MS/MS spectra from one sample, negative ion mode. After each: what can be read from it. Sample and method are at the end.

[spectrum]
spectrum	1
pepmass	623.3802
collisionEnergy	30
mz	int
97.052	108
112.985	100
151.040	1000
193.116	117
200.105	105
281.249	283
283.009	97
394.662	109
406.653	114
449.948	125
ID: Best ion formula, uncertain: C34H55O10-. This scan alone may not settle the call. The spectrum may be mixed. RT 5.7 min.

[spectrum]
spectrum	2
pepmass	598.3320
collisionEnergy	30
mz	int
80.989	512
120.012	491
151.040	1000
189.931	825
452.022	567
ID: Best ion formula, uncertain: C31H49O11-. The selected precursor is its M+1 isotope peak. RT 5.7 min.

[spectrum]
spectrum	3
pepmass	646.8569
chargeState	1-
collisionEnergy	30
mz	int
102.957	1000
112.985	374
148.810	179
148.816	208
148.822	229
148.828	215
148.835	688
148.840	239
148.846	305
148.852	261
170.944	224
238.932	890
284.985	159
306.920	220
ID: Likely inorganic or metal-containing ion. RT 5.7 min.

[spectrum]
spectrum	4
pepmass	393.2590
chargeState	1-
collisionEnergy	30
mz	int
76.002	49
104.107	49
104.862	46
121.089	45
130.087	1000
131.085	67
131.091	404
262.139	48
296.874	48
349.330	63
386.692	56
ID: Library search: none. Formula candidates: C22H37N2O2S- (62% of fragment height). Top candidate: [M-H]- of C22H38N2O2S. If C22H37N2O2S-: fragments: 130.087 C6H12NO2-, 104.107 C5H14NO-. RT 5.8 min.

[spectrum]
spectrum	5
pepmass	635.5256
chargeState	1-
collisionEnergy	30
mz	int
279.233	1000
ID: Best ion formula, uncertain: C39H71O6-. This scan alone may not settle the call. RT 5.8 min.

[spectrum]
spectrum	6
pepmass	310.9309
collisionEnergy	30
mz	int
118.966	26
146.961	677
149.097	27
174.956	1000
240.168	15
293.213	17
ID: Likely inorganic or metal-containing ion. The spectrum may be mixed. RT 5.8 min.

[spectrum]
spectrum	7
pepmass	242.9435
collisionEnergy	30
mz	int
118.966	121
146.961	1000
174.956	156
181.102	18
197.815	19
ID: Likely inorganic or metal-containing ion. This scan alone may not settle the call. RT 5.8 min.

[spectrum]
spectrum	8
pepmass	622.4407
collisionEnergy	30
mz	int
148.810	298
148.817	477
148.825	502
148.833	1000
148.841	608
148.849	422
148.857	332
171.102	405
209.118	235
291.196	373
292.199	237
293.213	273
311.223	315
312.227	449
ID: Best ion formula, uncertain: C36H61O8-. The selected precursor is its M+1 isotope peak. RT 5.8 min.

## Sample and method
Organism or sample type: Helicoverpa armigera
Acquired on: Thermo Fusion Tribrid Orbitrap
Study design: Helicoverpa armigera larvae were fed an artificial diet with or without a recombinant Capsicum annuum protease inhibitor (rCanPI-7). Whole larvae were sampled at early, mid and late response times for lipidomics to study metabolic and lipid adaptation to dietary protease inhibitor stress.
Method: negative mode
Material: whole larvae
Time: late response (48 h)
Treatment: artificial diet (control)
Medium: artificial diet
Data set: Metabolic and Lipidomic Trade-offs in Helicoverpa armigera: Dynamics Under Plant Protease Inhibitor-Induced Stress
